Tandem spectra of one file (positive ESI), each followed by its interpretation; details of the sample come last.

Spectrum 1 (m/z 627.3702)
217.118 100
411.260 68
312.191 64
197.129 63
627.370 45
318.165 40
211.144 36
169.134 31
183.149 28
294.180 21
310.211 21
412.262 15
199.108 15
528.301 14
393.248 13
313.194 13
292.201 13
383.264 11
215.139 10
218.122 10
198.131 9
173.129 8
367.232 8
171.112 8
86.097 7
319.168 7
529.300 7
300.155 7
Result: Tentatively CCC(C)C(NC(=O)C1CCCN1C(=O)C(N)C(C)C)C(=O)NC(C(=O)N1CCCC1C(=O)NC(C(=O)O)C(C)O)C(C)O or a related isomer (C29H50N6O9, [M+H]+). Observed at 2.7 min.
Annotated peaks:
  627.370 C29H51N6O9+ (precursor)
  528.301 C24H42N5O8+ (loss of C5H9NO)
  215.139 C10H19N2O3+
  211.144 C11H19N2O2+
  199.108 C9H15N2O3+
  197.129 C10H17N2O2+
  183.149 C10H19N2O+
  173.129 C8H17N2O2+
  171.112 C8H15N2O2+
  169.134 C9H17N2O+
  86.097 C5H12N+
Possible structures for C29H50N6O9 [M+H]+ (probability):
  CCC(C)C(NC(=O)C1CCCN1C(=O)C(N)C(C)C)C(=O)NC(C(=O)N1CCCC1C(=O)NC(C(=O)O)C(C)O)C(C)O (38%)
  CC(C)CC(NC(=O)C1CCCN1C(=O)C(N)C(C)C)C(=O)NC(C(=O)N1CCCC1C(=O)NC(C(=O)O)C(C)O)C(C)O (in silico) (4%)
  none of these (58%)

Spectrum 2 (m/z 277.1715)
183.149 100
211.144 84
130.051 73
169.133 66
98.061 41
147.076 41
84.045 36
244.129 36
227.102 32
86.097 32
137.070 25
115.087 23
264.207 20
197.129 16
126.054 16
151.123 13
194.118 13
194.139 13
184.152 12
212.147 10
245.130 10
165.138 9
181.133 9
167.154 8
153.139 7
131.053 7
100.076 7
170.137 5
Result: By mass alone: 115.087 C5H11N2O+, 86.097 C5H12N+. Observed at 2.9 min.

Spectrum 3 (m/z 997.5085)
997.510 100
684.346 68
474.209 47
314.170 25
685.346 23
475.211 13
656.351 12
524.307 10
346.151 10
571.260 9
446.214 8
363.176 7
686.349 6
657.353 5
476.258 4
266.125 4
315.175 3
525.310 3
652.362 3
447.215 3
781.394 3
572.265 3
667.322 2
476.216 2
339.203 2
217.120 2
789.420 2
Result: Likely formula C46H68N12O13 ([M+H]+, ion C46H69N12O13+). Observed at 2.9 min.
Possible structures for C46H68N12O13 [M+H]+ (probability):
  CC(C)CC(NC(=O)C1CCCN1C(=O)C(CCC(N)=O)NC(=O)C(Cc1cnc[nH]1)NC(=O)C1CCCN1C(=O)C1CCC(=O)N1)C(=O)N1CCCC1C(=O)N1CCCC1C(=O)NC(C(=O)O)C(C)O (in silico) (8%)
  CCC(C)C(NC(=O)C1CCCN1C(=O)C(CCC(N)=O)NC(=O)C(Cc1cnc[nH]1)NC(=O)C1CCCN1C(=O)C1CCC(=O)N1)C(=O)N1CCCC1C(=O)N1CCCC1C(=O)NC(C(=O)O)C(C)O (in silico) (3%)
  none of these (89%)

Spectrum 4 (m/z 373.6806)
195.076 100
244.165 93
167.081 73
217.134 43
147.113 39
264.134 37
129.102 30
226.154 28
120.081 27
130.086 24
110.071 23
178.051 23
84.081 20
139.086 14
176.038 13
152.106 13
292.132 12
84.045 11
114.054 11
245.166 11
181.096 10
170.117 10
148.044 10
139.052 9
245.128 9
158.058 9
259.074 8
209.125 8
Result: By mass alone: 84.081 C5H10N+, 84.045 C4H6NO+. Observed at 3.0 min.

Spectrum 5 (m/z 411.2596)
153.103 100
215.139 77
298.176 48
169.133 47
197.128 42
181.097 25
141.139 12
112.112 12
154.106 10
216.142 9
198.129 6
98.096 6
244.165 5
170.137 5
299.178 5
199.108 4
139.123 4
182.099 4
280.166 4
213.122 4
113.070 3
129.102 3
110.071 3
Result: Likely formula C20H34N4O5 ([M+H]+, ion C20H35N4O5+). Observed at 3.0 min.
Annotated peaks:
  298.176 C14H24N3O4+
  244.165 C11H22N3O3+
  215.139 C10H19N2O3+
  199.108 C9H15N2O3+
  197.128 C10H17N2O2+
  181.097 C9H13N2O2+
  169.133 C9H17N2O+
  153.103 C8H13N2O+
  141.139 C8H17N2+
  112.112 C7H14N+
  98.096 C6H12N+

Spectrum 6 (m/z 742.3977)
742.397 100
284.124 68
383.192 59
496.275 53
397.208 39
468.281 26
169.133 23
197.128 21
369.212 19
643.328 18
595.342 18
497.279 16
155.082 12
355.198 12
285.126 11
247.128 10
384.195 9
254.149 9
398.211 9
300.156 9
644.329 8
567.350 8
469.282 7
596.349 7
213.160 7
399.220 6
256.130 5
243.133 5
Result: Tentatively CCC(C)C(NC(=O)C(CCC(=O)O)NC(=O)CNC(=O)C1CCCN1C(=O)C(N)C(C)C)C(=O)NC(C(=O)NC(CCC(=O)O)C(=O)O)C(C)C or a related isomer (C33H55N7O12, [M+H]+). Observed at 3.0 min.
Annotated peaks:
  742.397 C33H56N7O12+ (precursor)
  643.328 C28H47N6O11+ (loss of C5H9NO)
  213.160 C11H21N2O2+
  197.128 C10H17N2O2+
  169.133 C9H17N2O+
  155.082 C7H11N2O2+
Possible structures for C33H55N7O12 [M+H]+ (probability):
  CCC(C)C(NC(=O)C(CCC(=O)O)NC(=O)CNC(=O)C1CCCN1C(=O)C(N)C(C)C)C(=O)NC(C(=O)NC(CCC(=O)O)C(=O)O)C(C)C (62%)
  CC(C)CC(NC(=O)C(CCC(=O)O)NC(=O)CNC(=O)C1CCCN1C(=O)C(N)C(C)C)C(=O)NC(C(=O)NC(CCC(=O)O)C(=O)O)C(C)C (in silico) (3%)
  none of these (35%)

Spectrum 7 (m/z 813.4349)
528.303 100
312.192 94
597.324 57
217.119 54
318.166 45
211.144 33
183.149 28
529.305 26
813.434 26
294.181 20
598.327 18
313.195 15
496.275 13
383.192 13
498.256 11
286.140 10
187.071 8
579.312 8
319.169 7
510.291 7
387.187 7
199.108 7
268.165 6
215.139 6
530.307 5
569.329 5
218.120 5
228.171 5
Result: Likely formula C36H60N8O13 ([M+H]+, ion C36H61N8O13+). Observed at 3.0 min.
Annotated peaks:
  813.434 C36H61N8O13+ (precursor)
  228.171 C11H22N3O2+
  211.144 C11H19N2O2+
  199.108 C9H15N2O3+
  183.149 C10H19N2O+

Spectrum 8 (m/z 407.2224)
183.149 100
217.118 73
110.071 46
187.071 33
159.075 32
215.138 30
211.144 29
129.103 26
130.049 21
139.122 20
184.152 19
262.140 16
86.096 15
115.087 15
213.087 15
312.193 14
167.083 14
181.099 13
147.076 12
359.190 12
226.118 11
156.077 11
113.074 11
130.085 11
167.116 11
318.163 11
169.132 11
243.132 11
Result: By mass alone: 115.087 C5H11N2O+, 86.096 C5H12N+. Observed at 3.1 min.

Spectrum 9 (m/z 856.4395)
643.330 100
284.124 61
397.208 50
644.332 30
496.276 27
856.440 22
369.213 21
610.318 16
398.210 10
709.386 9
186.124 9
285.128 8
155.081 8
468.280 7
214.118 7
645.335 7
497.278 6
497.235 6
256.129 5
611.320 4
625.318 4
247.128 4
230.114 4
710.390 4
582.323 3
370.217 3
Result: Likely formula C37H61N9O14 ([M+H]+, ion C37H62N9O14+). Class: Carboxylic acids and derivatives. Observed at 3.1 min.
Annotated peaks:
  856.440 C37H62N9O14+ (precursor)
  186.124 C8H16N3O2+
  155.081 C7H11N2O2+
Possible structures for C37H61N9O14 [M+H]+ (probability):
  CCC(C)C(NC(=O)C(CCC(=O)O)NC(=O)CNC(=O)C1CCCN1C(=O)C(NC(=O)C(N)CC(N)=O)C(C)C)C(=O)NC(C(=O)NC(CCC(=O)O)C(=O)O)C(C)C (in silico) (7%)
  CC(C)CC(NC(=O)C(CCC(=O)O)NC(=O)CNC(=O)C1CCCN1C(=O)C(NC(=O)C(N)CC(N)=O)C(C)C)C(=O)NC(C(=O)NC(CCC(=O)O)C(=O)O)C(C)C (in silico) (4%)
  none of these (89%)

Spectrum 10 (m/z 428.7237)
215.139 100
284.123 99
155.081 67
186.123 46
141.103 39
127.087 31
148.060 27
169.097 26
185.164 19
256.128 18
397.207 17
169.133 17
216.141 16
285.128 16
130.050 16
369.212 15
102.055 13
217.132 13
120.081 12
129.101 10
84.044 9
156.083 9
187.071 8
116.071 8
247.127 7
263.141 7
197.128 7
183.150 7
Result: By mass alone: 116.071 C5H10NO2+, 102.055 C4H8NO2+. Observed at 3.1 min.

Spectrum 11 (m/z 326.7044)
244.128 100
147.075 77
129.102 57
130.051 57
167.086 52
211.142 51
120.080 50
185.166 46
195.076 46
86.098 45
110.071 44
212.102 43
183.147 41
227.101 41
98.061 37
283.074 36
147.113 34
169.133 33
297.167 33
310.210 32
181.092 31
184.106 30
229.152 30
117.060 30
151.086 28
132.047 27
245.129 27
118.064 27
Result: By mass alone: 86.098 C5H12N+. Observed at 3.1 min.

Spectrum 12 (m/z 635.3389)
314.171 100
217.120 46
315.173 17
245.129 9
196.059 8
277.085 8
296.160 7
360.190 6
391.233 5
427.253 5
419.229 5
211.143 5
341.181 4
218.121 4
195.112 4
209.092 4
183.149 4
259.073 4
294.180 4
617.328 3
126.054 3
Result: Likely formula C30H46N6O9 ([M+H]+, ion C30H47N6O9+). Observed at 3.2 min.
Annotated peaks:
  245.129 C14H17N2O2+
  211.143 C11H19N2O2+
Possible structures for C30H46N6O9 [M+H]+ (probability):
  CC(C)CC(NC(=O)C1CCCN1C(=O)C1CCC(=O)N1)C(=O)N1CCCC1C(=O)N1CCCC1C(=O)NC(C(=O)O)C(C)O (in silico) (10%)
  CCC(C)C(NC(=O)C1CCCN1C(=O)C1CCC(=O)N1)C(=O)N1CCCC1C(=O)N1CCCC1C(=O)NC(C(=O)O)C(C)O (in silico) (3%)
  none of these (87%)

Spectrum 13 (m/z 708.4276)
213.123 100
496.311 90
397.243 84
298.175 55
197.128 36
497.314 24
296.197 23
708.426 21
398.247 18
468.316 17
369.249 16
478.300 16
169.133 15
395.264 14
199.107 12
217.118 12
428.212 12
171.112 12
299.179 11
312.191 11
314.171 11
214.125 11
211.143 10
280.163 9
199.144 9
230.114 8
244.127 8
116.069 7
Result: [M+H]+ of C34H57N7O9; probably CC(C)C(NC(=O)C(NC(=O)C1CCCN1C(=O)C(N)C(C)O)C(C)C)C(=O)NC(C(=O)N1CCCC1C(=O)N1CCCC1C(=O)O)C(C)C or a near isomer. Observed at 3.2 min.
Annotated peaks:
  708.426 C34H58N7O9+ (precursor)
  296.197 C15H26N3O3+
  213.123 C10H17N2O3+
  199.144 C10H19N2O2+
  199.107 C9H15N2O3+
  197.128 C10H17N2O2+
  171.112 C8H15N2O2+
  169.133 C9H17N2O+
Possible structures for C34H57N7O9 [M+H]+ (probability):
  CC(C)C(NC(=O)C(NC(=O)C1CCCN1C(=O)C(N)C(C)O)C(C)C)C(=O)NC(C(=O)N1CCCC1C(=O)N1CCCC1C(=O)O)C(C)C (78%)
  none of these (22%)

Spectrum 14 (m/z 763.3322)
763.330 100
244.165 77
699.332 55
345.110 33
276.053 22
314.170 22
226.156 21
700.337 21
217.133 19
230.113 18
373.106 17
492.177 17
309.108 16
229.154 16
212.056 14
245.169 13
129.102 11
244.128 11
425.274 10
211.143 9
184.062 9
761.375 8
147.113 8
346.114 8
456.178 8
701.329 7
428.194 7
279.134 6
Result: Ion formula probably C35H51N6O11S+. Observed at 3.2 min.
Annotated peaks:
  763.330 C35H51N6O11S+ (precursor)
  244.165 C11H22N3O3+
  230.113 C9H16N3O4+
  229.154 C11H21N2O3+
  226.156 C11H20N3O2+
  217.133 C13H17N2O+
  147.113 C6H15N2O2+
  129.102 C6H13N2O+

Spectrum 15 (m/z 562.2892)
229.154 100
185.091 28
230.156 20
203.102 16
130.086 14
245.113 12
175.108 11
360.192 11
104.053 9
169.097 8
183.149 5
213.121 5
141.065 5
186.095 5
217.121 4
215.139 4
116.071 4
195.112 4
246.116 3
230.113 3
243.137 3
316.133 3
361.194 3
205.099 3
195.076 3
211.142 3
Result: Likely formula C24H43N5O8S ([M+H]+, ion C24H44N5O8S+). Observed at 3.2 min.
Annotated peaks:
  229.154 C11H21N2O3+
  215.139 C10H19N2O3+
  213.121 C5H17N4O5+
  203.102 C8H15N2O4+
  185.091 C8H13N2O3+
  183.149 C10H19N2O+
  175.108 C7H15N2O3+
  169.097 C8H13N2O2+
  141.065 C6H9N2O2+
  130.086 C6H12NO2+
  104.053 C4H10NS+

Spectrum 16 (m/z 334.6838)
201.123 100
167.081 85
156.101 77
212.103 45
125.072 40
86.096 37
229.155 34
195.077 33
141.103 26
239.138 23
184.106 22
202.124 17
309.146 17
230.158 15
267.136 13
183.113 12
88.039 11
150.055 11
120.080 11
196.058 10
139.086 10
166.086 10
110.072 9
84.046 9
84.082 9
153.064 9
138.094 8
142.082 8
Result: By mass alone: 88.039 C3H6NO2+, 86.096 C5H12N+, 84.082 C5H10N+, 84.046 C4H6NO+. Observed at 3.4 min.

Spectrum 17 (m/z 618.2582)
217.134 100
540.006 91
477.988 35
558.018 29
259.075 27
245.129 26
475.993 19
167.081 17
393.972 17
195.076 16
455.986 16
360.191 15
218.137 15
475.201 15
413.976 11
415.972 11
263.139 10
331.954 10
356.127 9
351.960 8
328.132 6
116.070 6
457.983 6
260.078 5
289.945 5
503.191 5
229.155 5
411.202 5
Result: Likely formula C29H39N5O8S ([M+H]+, ion C29H40N5O8S+). Observed at 3.4 min.

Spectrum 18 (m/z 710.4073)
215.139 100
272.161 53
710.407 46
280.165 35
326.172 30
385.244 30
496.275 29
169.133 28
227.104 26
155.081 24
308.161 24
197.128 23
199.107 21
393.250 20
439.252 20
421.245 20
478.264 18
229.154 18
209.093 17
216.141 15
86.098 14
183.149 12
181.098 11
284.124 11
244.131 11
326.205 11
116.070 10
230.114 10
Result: Tentatively CC(C)CC(NC(=O)C(NC(=O)C1CCCN1C(=O)C(N)CCC(=O)O)C(C)C)C(=O)NCC(=O)N1CCCC1C(=O)NC(C(=O)O)C(C)C or a related isomer (C33H55N7O10, [M+H]+). Observed at 3.4 min.
Annotated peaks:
  710.407 C33H56N7O10+ (precursor)
  280.165 C14H22N3O3+
  229.154 C11H21N2O3+
  215.139 C10H19N2O3+
  209.093 C10H13N2O3+
  199.107 C9H15N2O3+
  197.128 C10H17N2O2+
  183.149 C10H19N2O+
  181.098 C9H13N2O2+
  169.133 C9H17N2O+
  155.081 C7H11N2O2+
  86.098 C5H12N+
Possible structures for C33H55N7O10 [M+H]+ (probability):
  CC(C)CC(NC(=O)C(NC(=O)C1CCCN1C(=O)C(N)CCC(=O)O)C(C)C)C(=O)NCC(=O)N1CCCC1C(=O)NC(C(=O)O)C(C)C (64%)
  none of these (36%)

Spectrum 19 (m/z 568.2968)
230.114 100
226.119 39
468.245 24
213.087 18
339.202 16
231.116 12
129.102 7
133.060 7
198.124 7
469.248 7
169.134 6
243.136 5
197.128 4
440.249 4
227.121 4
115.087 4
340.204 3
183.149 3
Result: Likely formula C26H41N5O9 ([M+H]+, ion C26H42N5O9+). This scan alone may not settle the call. Observed at 3.5 min.
Annotated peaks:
  468.245 C21H34N5O7+
  230.114 C9H16N3O4+
  226.119 C10H16N3O3+
  213.087 C9H13N2O4+
  198.124 C9H16N3O2+
  197.128 C10H17N2O2+
  169.134 C9H17N2O+
  133.060 C4H9N2O3+
  129.102 C6H13N2O+
Possible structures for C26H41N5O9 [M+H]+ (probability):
  CC(C)CC(NC(=O)C(NC(=O)C1CCCN1C(=O)C(CCC(=O)O)NC(=O)C1CCC(=O)N1)C(C)C)C(=O)O (in silico) (7%)
  CCC(C)C(NC(=O)C(NC(=O)C1CCCN1C(=O)C(CCC(=O)O)NC(=O)C1CCC(=O)N1)C(C)C)C(=O)O (in silico) (3%)
  none of these (90%)

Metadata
Source given for the study: environmental samples
Mass spectrometer: maXis
Preparation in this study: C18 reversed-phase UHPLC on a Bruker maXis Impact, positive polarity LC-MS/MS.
Setting: cave
Material: bacterial isolate
Dataset: Cave Bacteria Metabolic Profiling
Accession: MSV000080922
